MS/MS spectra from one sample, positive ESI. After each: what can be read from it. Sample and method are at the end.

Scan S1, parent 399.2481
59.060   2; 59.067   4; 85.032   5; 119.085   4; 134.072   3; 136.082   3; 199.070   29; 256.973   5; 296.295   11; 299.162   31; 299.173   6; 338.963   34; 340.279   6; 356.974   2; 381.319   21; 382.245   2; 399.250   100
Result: Tentative composition C18H40O7P+. A better scan would help confirm this. RT 79 s.

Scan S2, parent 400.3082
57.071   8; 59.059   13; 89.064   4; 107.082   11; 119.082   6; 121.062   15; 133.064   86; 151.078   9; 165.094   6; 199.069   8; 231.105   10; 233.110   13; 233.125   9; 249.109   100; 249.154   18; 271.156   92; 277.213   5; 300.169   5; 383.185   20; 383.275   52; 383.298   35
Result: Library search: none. No confident formula. Small ions: 119.082 C4H11N2O2+, 107.082 C3H11N2O2+. RT 79 s.

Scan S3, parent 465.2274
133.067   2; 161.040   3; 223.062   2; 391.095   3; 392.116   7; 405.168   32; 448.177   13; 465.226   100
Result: Tentative composition C26H34NaO6+. A better scan would help confirm this. RT 80 s.
Assigned peaks: 465.226 C26H34NaO6+ precursor | 405.168 C23H26NaO5+ loss of C3H8O | 223.062 C11H11O5+

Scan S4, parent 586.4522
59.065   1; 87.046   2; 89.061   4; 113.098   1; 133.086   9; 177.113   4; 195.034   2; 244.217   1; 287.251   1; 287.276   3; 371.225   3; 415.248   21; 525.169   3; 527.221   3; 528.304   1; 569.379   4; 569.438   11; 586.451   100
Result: Ion formula C29H64NO10+; adduct and structure open. A better scan would help confirm this. RT 81 s.

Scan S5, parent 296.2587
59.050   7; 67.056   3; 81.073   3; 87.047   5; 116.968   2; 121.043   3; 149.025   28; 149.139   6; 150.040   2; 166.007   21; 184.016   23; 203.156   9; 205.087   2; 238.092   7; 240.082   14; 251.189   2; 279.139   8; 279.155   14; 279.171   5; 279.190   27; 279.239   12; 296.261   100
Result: Tentative composition C18H34NO2+. A better scan would help confirm this. RT 91 s.

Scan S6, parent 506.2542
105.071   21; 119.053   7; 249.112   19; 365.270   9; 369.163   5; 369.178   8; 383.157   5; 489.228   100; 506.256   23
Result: Tentative composition C30H36NO6+. RT 92 s.
Assigned peaks: 506.256 C30H36NO6+ precursor | 489.228 C30H33O6+ loss of NH3 | 249.112 C14H17O4+ | 105.071 C8H9+

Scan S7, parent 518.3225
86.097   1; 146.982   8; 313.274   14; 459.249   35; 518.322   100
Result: Tentatively the lipid LPC 16:0 (C24H50NO7P, [M+Na]+). RT 92 s.
Assigned peaks: 518.322 C24H50NNaO7P+ precursor | 459.249 C21H41NaO7P+ loss of C3H9N | 313.274 C19H37O3+ | 146.982 C2H5NaO4P+ | 86.097 C5H12N+

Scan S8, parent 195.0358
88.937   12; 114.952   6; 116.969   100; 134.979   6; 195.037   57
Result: Likely inorganic or metal-containing ion. RT 94 s.

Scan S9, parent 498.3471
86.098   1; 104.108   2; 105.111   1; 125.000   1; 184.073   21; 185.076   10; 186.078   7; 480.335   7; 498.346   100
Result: Tentative composition C24H51NO7P+. The selected precursor is its M+2 isotope peak. RT 95 s.

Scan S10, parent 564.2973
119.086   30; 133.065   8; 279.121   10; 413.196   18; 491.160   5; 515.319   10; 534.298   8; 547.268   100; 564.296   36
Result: Tentative composition C33H42NO7+. RT 96 s.
Assigned peaks: 564.296 C33H42NO7+ precursor | 547.268 C33H39O7+ loss of NH3 | 413.196 C24H29O6+ | 133.065 C9H9O+ | 119.086 C9H11+

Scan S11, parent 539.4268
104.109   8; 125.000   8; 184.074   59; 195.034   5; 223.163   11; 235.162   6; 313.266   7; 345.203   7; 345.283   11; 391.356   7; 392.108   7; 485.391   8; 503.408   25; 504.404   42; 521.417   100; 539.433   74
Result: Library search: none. No confident formula. Mass differences fit H2O to 521.417, 2 H2O to 503.408. RT 97 s.

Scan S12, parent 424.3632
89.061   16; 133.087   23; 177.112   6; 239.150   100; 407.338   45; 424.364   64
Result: Likely Laureth-5, CCCCCCCCCCCCOCCOCCOCCOCCOCCO or a close isomer (C22H46O6, [M+NH4]+). Likely class: Organooxygen compounds. RT 107 s.
Assigned peaks: 424.364 C22H50NO6+ precursor | 407.338 C22H47O6+ loss of NH3 | 239.150 C10H23O6+
Candidates for C22H46O6 [M+NH4]+, with the chance of each: Laureth-5, CCCCCCCCCCCCOCCOCCOCCOCCOCCO (0.78) | CCCCCCCCCCC(C)OCCOCCOCCOCCOCCO (0.04) | not listed (0.18)

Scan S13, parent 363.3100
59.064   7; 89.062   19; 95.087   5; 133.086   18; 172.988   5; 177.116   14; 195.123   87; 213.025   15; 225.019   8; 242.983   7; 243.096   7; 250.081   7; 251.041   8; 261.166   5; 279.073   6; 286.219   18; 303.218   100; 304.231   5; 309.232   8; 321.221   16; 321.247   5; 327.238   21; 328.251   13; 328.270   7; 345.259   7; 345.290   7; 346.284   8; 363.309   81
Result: Tentative composition C20H43O5+. RT 113 s.

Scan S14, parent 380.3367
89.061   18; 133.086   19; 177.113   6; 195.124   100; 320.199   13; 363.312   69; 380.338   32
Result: Likely 3,6,9,12-Tetraoxatetracosan-1-ol, CCCCCCCCCCCCOCCOCCOCCOCCO or a close isomer (C20H42O5, [M+NH4]+). Likely class: Organooxygen compounds. RT 114 s.
Assigned peaks: 380.338 C20H46NO5+ precursor | 363.312 C20H43O5+ loss of NH3 | 195.124 C8H19O5+
Candidates for C20H42O5 [M+NH4]+, with the chance of each: 3,6,9,12-Tetraoxatetracosan-1-ol, CCCCCCCCCCCCOCCOCCOCCOCCO (0.79) | 2-[2-[2-[2-(3-methylundecoxy)ethoxy]ethoxy]ethoxy]ethanol, CCCCCCCCC(C)CCOCCOCCOCCOCCO (0.04) | not listed (0.17)

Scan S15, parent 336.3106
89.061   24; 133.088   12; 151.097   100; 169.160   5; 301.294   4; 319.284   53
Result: Likely Triethylene Glycol Monododecyl Ether, CCCCCCCCCCCCOCCOCCOCCO or a close isomer (C18H38O4, [M+NH4]+). Likely class: Organooxygen compounds. RT 117 s.
Assigned peaks: 319.284 C18H39O4+ loss of NH3 | 169.160 C11H21O+ | 151.097 C6H15O4+
Candidates for C18H38O4 [M+NH4]+, with the chance of each: Triethylene Glycol Monododecyl Ether, CCCCCCCCCCCCOCCOCCOCCO (0.79) | 2-[2-[2-(10-methylundecoxy)ethoxy]ethoxy]ethanol, CC(C)CCCCCCCCCOCCOCCOCCO (0.03) | not listed (0.18)

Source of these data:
Organism: Homo sapiens
Study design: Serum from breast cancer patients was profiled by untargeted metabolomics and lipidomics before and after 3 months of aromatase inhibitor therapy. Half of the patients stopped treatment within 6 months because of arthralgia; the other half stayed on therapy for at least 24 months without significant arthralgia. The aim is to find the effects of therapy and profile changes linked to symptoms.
Method: positive mode
Clinical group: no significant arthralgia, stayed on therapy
Material: serum
Time: 3 months
Treatment: aromatase inhibitor therapy
Title: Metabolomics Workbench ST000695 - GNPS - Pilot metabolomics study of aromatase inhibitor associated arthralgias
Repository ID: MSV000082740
